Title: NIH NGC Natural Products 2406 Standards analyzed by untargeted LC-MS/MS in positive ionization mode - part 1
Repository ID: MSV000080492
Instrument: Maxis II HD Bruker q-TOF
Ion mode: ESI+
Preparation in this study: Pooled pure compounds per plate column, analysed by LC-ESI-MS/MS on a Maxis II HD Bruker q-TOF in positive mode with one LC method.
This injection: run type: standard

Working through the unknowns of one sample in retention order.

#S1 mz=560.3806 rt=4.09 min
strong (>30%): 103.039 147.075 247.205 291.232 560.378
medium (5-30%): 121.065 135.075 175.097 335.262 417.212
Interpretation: [M+NH4]+ of C29H50O9; a weak lead is CCCCCCCCCc1ccc(OCCOCCOCCOCCOCCOCCOCC(=O)O)cc1 or something close to it. Confidence 0.52.
Peaks: 560.378: C29H54NO9+ precursor; 417.212: C20H33O9+; 291.232: C19H31O2+; 247.205: C17H27O+; 175.097: C8H15O4+; 121.065: C8H9O+; 103.039: C4H7O3+
Chance of each structure for C29H50O9 [M+NH4]+: CCCCCCCCCc1ccc(OCCOCCOCCOCCOCCOCCOCC(=O)O)cc1: 0.26; CCC(C)CCC(CC)c1ccc(OCCOCCOCCOCCOCCOCCOCC(=O)O)cc1: 0.10; CCCCCCC(C)(C)c1ccc(OCCOCCOCCOCCOCCOCCOCC(=O)O)cc1 (in silico): 0.03; not listed: 0.61

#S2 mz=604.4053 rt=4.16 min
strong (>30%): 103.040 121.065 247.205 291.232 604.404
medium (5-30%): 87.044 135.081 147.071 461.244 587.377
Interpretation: Tentative composition C31H58NO10+. A better scan would help confirm this. Confidence 0.72.
Peaks: 604.404: C31H58NO10+ precursor; 587.377: C31H55O10+ (loss of NH3); 291.232: C19H31O2+; 247.205: C17H27O+; 135.081: C9H11O+; 121.065: C8H9O+; 103.040: C4H7O3+; 87.044: C4H7O2+

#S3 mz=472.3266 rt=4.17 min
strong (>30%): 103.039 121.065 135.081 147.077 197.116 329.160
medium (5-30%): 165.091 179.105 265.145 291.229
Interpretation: C25H46NO7+; most likely C25H42O7 as [M+NH4]+. No structure assigned. Confidence 0.74.
Peaks: 329.160: C16H25O7+; 291.229: C19H31O2+; 197.116: C11H17O3+; 179.105: C11H15O2+; 165.091: C10H13O2+; 135.081: C9H11O+; 121.065: C8H9O+; 103.039: C4H7O3+
Chance of each structure for C25H42O7 [M+NH4]+: CCCCCCCCCc1ccc(OCCOCCOCCOCCOCC(=O)O)cc1: 0.10; not listed: 0.90

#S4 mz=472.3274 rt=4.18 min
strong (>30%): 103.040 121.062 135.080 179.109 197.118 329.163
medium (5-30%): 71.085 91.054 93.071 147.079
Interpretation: [M+NH4]+ of C25H42O7; a weak lead is CCCCCCCCCc1ccc(OCCOCCOCCOCCOCC(=O)O)cc1 or something close to it. Confidence 0.52.
Peaks: 329.163: C16H25O7+; 197.118: C11H17O3+; 147.079: C10H11O+; 135.080: C9H11O+; 103.040: C4H7O3+; 93.071: C7H9+; 91.054: C7H7+; 71.085: C5H11+
Chance of each structure for C25H42O7 [M+NH4]+: CCCCCCCCCc1ccc(OCCOCCOCCOCCOCC(=O)O)cc1: 0.21; CCC(C)CCC(CC)c1ccc(OCCOCCOCCOCCOCC(=O)O)cc1: 0.09; CCCCCCC(C)(C)c1ccc(OCCOCCOCCOCCOCC(=O)O)cc1 (in silico): 0.05; not listed: 0.65

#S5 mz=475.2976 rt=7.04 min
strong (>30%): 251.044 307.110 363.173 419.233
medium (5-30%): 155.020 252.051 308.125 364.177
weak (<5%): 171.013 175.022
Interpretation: Tentatively bis(2,4-ditert-butylphenyl) hydrogen phosphate, CC(C)(C)c1ccc(OP(=O)(O)Oc2ccc(C(C)(C)C)cc2C(C)(C)C)c(C(C)(C)C)c1 (C28H43O4P, [M+H]+). Likely class: Organic phosphoric acids and derivatives. Confidence 0.56.
Peaks: 419.233: C24H36O4P+ (loss of C4H8); 363.173: C20H28O4P+; 307.110: C16H20O4P+; 251.044: C12H12O4P+
Chance of each structure for C28H43O4P [M+H]+: bis(2,4-ditert-butylphenyl) hydrogen phosphate, CC(C)(C)c1ccc(OP(=O)(O)Oc2ccc(C(C)(C)C)cc2C(C)(C)C)c(C(C)(C)C)c1: 0.56; not listed: 0.44

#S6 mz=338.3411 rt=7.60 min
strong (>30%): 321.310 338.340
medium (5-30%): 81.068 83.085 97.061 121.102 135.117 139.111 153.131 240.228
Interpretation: Composition C22H44NO+; not identified further.

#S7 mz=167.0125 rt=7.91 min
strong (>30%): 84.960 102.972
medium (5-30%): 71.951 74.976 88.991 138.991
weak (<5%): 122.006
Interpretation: Likely inorganic or metal-containing ion. Confidence 0.80.
